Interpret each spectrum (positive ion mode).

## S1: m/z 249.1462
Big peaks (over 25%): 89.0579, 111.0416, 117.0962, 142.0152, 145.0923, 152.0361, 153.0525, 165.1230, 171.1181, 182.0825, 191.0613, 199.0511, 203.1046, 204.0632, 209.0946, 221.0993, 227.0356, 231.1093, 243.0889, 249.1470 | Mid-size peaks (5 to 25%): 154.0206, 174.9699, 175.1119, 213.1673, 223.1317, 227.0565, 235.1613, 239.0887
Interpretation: Ion formula probably C15H21O3+. This spectrum alone may not be enough to confirm it. Much of the strong signal is not assigned to this ion. Observed at 4.6 min.

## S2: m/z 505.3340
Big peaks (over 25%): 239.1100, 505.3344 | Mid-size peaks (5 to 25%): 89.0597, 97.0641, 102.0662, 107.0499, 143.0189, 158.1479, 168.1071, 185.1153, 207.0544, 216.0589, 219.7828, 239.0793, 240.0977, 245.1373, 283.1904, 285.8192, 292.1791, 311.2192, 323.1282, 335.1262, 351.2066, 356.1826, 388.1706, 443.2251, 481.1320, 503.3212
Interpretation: Ion formula probably C24H50NaO9+. This ion alone may not settle the call. Much of the strong signal is not assigned to this ion. Observed at 4.6 min.

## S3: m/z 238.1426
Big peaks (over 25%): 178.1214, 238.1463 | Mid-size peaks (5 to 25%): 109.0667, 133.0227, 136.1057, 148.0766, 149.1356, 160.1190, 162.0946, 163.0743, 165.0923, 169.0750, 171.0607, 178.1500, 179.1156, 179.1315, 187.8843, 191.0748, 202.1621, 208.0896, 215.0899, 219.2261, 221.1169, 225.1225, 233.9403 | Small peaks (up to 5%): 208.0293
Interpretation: Losses from the precursor: NH3 to 221.1169, C2H4O2 to 178.1214. Observed at 4.6 min.

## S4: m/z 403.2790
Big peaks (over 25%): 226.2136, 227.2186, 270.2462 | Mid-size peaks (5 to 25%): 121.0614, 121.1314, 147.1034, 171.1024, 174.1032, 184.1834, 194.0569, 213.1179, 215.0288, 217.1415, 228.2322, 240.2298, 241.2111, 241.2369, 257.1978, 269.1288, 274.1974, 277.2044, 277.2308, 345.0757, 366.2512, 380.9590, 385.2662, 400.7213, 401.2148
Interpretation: Ion formula probably C20H39N2O6+. This scan alone may not settle the call. Observed at 4.7 min.

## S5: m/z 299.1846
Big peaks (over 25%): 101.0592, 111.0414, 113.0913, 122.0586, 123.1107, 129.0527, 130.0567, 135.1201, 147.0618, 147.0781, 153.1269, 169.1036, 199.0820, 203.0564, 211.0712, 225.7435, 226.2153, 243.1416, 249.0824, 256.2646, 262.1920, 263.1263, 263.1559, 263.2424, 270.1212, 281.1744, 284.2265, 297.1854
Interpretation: Ion formula probably C16H27O5+. Much of the strong signal is not assigned to this ion. Observed at 4.7 min.

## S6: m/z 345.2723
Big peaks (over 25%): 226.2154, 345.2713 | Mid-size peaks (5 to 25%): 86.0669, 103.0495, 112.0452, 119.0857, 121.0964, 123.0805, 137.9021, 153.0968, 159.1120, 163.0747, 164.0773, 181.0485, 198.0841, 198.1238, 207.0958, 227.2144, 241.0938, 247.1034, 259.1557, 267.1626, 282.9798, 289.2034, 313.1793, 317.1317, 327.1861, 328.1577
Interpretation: C18H37N2O4+; most likely C18H36N2O4 as [M+H]+. No structure assigned. This scan alone may not settle the call. Observed at 4.7 min.
Peaks: m/z 345.2713 C18H37N2O4+ (precursor) | m/z 226.2154 C14H28NO+ | m/z 163.0747 C10H11O2+ | m/z 159.1120 C7H15N2O2+ | m/z 123.0805 C8H11O+ | m/z 121.0964 C4H13N2O2+ | m/z 119.0857 C9H11+ | m/z 103.0495 C3H7N2O2+
Structure candidates for C18H36N2O4 [M+H]+, most likely first: CCCCCCCCCCCC(=O)NCCN(CCO)CC(=O)O, p=0.35 | CCCCCCCCCCCC(=O)N(CCO)CCNCC(=O)O, p=0.03 | something else, p=0.62

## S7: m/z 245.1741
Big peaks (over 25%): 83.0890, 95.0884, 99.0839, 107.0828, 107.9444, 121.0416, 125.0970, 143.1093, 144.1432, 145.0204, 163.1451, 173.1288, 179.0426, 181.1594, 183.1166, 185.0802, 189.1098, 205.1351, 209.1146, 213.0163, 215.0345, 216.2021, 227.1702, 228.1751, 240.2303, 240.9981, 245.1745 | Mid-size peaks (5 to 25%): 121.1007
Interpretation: Ion formula probably C13H25O4+. This scan alone may not settle the call. Much of the strong signal is not assigned to this ion. Observed at 4.8 min.

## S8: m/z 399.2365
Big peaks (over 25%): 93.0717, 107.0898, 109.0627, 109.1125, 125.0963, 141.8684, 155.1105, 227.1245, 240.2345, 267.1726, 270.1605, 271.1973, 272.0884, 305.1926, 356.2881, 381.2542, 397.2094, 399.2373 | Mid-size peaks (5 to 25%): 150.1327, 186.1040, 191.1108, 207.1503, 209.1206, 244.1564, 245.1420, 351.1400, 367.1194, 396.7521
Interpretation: Ion formula probably C21H35O7+. Much of the strong signal is not assigned to this ion. Observed at 4.8 min.

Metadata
Sample origin: Homo sapiens
MS platform: maXis
Preparation in this study: Moist swabs (50% ethanol) extracted in ethanol-water 1:1; reverse phase C18 LC, positive electrospray on a maXis Impact HD QTOF; amitriptyline as internal standard.
Sample metadata: material: skin swab, thumb; clinical group: healthy; method: C18 reverse phase, ESI positive, maXis Impact HD; extract: ethanol-water (1:1)
Project: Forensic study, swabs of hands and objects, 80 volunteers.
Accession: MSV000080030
